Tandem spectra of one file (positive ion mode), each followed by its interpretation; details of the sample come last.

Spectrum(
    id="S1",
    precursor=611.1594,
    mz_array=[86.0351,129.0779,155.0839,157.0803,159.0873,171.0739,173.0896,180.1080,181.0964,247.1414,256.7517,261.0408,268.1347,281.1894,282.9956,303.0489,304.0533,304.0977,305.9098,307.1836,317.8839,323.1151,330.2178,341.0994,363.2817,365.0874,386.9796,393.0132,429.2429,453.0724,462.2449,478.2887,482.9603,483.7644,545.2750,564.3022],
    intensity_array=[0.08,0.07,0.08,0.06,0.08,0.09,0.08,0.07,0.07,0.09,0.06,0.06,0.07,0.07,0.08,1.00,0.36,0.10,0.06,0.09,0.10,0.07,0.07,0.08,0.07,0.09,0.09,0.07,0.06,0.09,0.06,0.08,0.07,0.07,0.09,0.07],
    label=["","","","","","","","","","","","C13H9O6+","","C20H25O+","","C15H11O7+","","","","","","","","","","C17H17O9+","","","","","","","","","",""]
)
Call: Composition C27H31O16+; not identified further. This scan alone may not settle the call. Observed at 3.6 min.

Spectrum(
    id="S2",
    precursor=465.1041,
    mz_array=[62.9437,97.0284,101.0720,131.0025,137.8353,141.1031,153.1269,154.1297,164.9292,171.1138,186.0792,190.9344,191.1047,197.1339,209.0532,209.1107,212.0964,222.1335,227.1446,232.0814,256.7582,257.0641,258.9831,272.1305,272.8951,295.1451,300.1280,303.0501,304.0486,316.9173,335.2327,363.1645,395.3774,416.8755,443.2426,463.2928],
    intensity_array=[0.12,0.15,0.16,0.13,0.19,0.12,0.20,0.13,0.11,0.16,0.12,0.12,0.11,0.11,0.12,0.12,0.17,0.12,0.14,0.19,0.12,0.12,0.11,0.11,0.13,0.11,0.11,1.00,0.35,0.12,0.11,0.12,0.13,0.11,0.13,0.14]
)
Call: Ion formula probably C21H21O12+. This scan alone may not settle the call. Much of the strong signal is not assigned to this ion. Observed at 3.7 min.

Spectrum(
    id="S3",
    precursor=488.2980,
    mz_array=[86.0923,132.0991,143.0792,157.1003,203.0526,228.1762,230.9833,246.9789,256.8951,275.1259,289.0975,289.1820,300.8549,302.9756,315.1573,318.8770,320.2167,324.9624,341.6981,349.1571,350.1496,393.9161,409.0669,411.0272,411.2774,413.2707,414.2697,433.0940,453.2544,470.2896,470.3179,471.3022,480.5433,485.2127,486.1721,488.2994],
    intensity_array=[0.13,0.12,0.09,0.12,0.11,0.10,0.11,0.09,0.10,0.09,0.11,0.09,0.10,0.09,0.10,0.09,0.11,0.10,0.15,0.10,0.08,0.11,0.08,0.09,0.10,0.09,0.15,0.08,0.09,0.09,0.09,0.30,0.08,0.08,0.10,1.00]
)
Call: Ion formula probably C26H43NNaO6+. Observed at 4.6 min.

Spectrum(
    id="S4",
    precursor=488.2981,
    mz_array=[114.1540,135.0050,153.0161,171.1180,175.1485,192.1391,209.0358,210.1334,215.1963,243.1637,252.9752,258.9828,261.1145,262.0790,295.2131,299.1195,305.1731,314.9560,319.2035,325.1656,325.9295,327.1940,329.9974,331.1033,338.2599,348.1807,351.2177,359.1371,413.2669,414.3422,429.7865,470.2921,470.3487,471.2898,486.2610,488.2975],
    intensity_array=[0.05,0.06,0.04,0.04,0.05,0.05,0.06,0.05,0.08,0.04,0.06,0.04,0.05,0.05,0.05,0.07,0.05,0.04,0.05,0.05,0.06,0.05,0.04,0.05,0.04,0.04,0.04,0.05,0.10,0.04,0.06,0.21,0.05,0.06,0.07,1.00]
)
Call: Ion formula probably C26H43NNaO6+. Observed at 4.9 min.

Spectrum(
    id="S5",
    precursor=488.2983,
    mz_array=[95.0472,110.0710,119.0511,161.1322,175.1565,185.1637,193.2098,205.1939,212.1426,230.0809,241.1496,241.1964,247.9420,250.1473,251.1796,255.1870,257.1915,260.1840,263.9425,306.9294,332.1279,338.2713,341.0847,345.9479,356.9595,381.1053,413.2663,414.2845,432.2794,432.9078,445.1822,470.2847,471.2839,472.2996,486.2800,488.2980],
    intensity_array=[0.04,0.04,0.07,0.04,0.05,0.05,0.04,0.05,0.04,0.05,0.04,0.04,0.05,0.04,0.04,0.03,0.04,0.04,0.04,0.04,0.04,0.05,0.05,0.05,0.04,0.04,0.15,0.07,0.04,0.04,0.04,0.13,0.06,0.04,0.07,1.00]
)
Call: Ion formula probably C26H43NNaO6+. Observed at 4.9 min.

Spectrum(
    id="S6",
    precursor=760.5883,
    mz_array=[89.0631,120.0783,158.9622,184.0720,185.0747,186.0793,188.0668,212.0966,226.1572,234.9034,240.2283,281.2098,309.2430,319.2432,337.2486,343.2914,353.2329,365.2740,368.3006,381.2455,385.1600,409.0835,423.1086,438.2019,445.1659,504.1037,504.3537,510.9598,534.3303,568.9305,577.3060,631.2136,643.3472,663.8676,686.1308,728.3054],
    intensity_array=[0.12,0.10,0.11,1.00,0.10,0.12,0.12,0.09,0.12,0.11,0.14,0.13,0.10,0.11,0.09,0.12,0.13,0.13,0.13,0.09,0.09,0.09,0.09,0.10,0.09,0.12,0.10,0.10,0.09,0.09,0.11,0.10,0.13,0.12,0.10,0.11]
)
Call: Composition C42H83NO8P+; not identified further. This scan alone may not settle the call. Observed at 5.5 min.

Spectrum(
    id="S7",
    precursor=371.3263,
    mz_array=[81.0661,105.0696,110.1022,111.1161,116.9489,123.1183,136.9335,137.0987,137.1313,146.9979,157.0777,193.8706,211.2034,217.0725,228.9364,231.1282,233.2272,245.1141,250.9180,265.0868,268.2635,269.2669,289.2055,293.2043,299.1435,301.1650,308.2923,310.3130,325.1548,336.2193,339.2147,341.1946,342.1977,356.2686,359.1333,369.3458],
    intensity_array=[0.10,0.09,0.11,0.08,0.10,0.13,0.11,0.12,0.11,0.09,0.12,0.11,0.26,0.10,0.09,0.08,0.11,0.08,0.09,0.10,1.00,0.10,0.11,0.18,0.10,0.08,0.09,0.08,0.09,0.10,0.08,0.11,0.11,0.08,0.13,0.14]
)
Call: Composition C21H43N2O3+; not identified further. Much of the strong signal is not assigned to this ion. Observed at 6.1 min.

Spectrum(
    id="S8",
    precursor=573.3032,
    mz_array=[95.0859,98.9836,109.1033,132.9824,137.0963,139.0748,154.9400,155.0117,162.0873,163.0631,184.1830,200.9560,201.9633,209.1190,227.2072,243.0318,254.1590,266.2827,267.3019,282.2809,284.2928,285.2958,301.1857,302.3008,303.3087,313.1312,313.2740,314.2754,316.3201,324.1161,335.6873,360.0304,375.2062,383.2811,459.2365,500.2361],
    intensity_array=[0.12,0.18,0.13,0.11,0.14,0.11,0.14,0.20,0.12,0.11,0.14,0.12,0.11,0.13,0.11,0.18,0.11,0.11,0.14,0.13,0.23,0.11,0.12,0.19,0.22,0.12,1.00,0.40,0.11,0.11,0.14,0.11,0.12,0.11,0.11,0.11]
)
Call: Tentatively the lipid LPI 16:0 (C25H49O12P, [M+H]+). Observed at 6.6 min.

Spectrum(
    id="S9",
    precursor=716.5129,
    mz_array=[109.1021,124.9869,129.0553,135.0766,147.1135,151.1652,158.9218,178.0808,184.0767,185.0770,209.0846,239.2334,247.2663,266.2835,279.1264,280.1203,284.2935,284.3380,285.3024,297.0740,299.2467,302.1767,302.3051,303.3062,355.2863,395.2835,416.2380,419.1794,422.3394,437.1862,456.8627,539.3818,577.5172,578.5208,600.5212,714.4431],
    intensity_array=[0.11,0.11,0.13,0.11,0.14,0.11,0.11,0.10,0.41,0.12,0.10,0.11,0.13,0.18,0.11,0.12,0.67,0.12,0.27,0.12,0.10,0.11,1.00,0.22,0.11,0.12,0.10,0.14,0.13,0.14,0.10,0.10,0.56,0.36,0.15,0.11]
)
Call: Low-mass fragments fit 129.0553 C6H9O3+, 109.1021 C8H13+. Observed at 6.7 min.

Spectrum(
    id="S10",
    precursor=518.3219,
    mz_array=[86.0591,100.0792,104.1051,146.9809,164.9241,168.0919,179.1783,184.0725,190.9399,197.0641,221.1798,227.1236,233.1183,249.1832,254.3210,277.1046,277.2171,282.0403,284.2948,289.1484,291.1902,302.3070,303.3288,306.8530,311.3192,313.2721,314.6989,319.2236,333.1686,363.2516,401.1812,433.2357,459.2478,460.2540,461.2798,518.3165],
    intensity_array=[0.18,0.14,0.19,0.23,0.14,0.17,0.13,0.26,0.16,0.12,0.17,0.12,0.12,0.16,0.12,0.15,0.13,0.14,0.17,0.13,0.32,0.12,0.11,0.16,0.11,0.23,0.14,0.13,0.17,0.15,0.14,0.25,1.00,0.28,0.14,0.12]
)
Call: Likely formula C24H50NO7P ([M+Na]+, ion C24H50NNaO7P+). Observed at 6.8 min.

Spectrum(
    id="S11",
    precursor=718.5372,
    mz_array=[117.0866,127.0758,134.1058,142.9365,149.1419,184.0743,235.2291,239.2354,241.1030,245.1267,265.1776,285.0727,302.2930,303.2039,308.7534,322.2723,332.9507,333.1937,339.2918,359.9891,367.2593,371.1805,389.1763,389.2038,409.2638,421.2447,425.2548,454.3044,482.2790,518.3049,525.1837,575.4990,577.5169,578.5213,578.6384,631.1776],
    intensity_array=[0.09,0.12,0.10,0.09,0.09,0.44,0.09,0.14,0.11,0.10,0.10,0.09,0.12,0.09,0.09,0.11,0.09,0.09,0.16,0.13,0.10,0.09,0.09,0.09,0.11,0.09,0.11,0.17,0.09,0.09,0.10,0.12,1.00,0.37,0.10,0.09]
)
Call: Composition C39H77NO8P+; not identified further. Observed at 6.9 min.

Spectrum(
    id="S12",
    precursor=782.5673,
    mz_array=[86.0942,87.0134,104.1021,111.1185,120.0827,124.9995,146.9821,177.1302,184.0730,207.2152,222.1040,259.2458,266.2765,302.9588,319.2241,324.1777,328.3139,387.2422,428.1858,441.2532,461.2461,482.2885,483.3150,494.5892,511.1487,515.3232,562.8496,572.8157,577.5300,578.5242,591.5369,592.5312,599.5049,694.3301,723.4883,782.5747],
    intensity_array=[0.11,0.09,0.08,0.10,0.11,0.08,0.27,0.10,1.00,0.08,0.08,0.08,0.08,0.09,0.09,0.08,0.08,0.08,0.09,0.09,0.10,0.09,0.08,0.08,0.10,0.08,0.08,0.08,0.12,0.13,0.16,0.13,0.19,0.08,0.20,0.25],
    label=["","","","","","C2H6O4P+","","","","","","","","","","","","","","","","C22H45NO8P+","","","","","","","C34H74O4P+","","C38H71O4+","C37H70NO4+","C39H67O4+","","","C44H81NO8P+ (precursor)"]
)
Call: Likely formula C44H80NO8P ([M+H]+, ion C44H81NO8P+). Observed at 7.0 min.

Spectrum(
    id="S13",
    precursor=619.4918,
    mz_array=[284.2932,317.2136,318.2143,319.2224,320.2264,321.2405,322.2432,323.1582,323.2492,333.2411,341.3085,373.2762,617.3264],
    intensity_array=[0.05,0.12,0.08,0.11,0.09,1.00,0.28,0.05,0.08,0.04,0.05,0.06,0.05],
    label=["","","","","","C18H34NaO3+","","","","C19H34NaO3+","","",""]
)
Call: Composition C36H68NaO6+; not identified further. This scan alone may not settle the call. Observed at 7.2 min.

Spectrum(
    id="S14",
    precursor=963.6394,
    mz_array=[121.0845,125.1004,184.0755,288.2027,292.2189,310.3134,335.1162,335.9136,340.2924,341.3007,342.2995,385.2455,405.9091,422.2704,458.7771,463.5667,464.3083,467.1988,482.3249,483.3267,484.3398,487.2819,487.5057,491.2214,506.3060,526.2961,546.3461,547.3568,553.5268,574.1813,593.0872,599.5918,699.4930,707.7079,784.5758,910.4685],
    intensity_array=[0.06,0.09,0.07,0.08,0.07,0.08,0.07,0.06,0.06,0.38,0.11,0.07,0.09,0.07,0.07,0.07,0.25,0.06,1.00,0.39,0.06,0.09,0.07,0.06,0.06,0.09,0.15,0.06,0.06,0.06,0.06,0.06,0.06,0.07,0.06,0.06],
    label=["","","","","","","","","","","C20H40NO3+","","","C27H36NO3+","","","","","","","C23H51NO7P+","","","","","","","","","","","","","","",""]
)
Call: Composition C46H97N2O14P2+; not identified further. This scan alone may not settle the call. Observed at 7.4 min.

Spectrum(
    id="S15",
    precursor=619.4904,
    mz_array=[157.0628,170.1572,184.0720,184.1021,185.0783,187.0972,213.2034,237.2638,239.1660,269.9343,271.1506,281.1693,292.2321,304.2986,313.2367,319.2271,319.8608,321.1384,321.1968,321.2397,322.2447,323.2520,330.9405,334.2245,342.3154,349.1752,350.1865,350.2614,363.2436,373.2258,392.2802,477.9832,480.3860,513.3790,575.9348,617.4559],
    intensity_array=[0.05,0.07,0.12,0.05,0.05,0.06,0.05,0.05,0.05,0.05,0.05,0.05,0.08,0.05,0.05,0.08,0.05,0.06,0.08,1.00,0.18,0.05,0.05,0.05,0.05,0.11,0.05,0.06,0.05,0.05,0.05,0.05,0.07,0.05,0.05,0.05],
    label=["","","","","","C9H15O4+","","","","","","","","","","C20H31O3+","","","","C18H34NaO3+","","","","","","","","","","","","","","","",""]
)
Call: Ion formula probably C36H68NaO6+. This scan alone may not settle the call. Observed at 7.9 min.

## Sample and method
Study organism: Homo sapiens
Instrument: maXis
Sample: material: fermented food; food sample: FF6
Data set: CF Sputum vs. Food
